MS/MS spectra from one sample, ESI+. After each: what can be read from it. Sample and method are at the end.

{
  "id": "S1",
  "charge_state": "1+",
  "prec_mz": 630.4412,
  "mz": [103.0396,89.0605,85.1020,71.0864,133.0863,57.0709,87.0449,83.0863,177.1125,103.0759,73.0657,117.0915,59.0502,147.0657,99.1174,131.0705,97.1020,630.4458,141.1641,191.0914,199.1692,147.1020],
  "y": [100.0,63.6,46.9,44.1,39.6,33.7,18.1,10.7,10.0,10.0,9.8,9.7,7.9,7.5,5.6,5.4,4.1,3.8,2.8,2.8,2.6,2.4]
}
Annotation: Small ions: 103.0759 C5H11O2+, 103.0396 C4H7O3+, 99.1174 C7H15+, 89.0605 C4H9O2+, 87.0449 C4H7O2+, 85.1020 C6H13+, 83.0863 C6H11+, 73.0657 C4H9O+, 71.0864 C5H11+, 59.0502 C3H7O+, 57.0709 C4H9+. Often a marker: 89.0605 (polyethylene glycol unit); isomers are possible. RT = 1.4 min

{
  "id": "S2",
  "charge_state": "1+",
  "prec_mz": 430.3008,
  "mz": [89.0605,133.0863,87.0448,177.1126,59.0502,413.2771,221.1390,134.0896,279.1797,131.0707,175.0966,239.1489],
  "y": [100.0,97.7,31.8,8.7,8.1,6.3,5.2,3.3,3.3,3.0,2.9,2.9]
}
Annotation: Small ions: 89.0605 C4H9O2+, 87.0448 C4H7O2+, 59.0502 C3H7O+. Often a marker: 89.0605 (polyethylene glycol unit); isomers are possible. RT = 1.4 min

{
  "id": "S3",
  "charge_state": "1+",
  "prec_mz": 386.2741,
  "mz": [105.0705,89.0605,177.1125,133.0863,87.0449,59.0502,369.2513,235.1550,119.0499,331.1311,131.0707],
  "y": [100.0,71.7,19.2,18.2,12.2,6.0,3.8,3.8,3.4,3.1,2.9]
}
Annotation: Small ions: 105.0705 C8H9+, 89.0605 C4H9O2+, 87.0449 C4H7O2+, 59.0502 C3H7O+. Often a marker: 89.0605 (polyethylene glycol unit); isomers are possible. RT = 1.4 min

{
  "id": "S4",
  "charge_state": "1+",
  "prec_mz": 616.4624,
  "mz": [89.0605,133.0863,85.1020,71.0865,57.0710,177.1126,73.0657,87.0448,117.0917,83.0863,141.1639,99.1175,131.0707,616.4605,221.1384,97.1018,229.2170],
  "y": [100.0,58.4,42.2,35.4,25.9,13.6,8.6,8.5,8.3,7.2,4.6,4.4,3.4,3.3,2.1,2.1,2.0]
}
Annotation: Small ions: 117.0917 C6H13O2+, 89.0605 C4H9O2+, 87.0448 C4H7O2+, 85.1020 C6H13+, 83.0863 C6H11+, 73.0657 C4H9O+, 71.0865 C5H11+, 57.0710 C4H9+. Often a marker: 89.0605 (polyethylene glycol unit); isomers are possible. RT = 1.4 min

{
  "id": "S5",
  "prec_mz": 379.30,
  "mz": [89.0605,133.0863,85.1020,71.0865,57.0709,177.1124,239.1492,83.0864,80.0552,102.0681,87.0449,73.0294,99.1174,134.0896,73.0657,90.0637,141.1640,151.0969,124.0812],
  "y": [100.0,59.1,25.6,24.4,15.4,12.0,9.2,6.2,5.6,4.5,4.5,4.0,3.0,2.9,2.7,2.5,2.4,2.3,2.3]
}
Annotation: Small ions: 89.0605 C4H9O2+, 85.1020 C6H13+, 83.0864 C6H11+, 71.0865 C5H11+, 57.0709 C4H9+. Often a marker: 89.0605 (polyethylene glycol unit); isomers are possible. RT = 1.4 min

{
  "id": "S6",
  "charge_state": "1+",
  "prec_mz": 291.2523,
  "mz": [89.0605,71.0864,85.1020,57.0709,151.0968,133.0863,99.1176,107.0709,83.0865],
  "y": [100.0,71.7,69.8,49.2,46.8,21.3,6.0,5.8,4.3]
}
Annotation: Small ions: 107.0709 C4H11O3+, 99.1176 C7H15+, 89.0605 C4H9O2+, 85.1020 C6H13+, 71.0864 C5H11+, 57.0709 C4H9+. Often a marker: 89.0605 (polyethylene glycol unit); isomers are possible. RT = 1.4 min

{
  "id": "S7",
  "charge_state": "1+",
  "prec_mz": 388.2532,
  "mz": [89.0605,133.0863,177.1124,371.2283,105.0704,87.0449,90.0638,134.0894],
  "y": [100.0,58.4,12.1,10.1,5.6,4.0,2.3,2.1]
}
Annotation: Small ions: 105.0704 C8H9+, 89.0605 C4H9O2+. Often a marker: 89.0605 (polyethylene glycol unit); isomers are possible. RT = 1.5 min

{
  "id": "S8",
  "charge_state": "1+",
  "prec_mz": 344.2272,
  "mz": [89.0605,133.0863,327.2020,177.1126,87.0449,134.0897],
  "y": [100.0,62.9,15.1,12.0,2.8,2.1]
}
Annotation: Small ions: 89.0605 C4H9O2+. Often a marker: 89.0605 (polyethylene glycol unit); isomers are possible. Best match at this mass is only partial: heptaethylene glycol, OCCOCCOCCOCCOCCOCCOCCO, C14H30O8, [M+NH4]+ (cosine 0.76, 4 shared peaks). RT = 1.5 min

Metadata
Sample origin: Sphingomonas_sp
Mass spectrometer: Q Exactive
Preparation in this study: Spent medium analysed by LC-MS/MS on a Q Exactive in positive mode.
Run details: method: Q Exactive, positive mode, LC-MS/MS; material: spent medium; strain: URHD0057; treatment: bacterial isolate incubation in plant exudates
Data set: Avena isolates exudates uptake
Tags: Avena, isolates, exudates, uptake
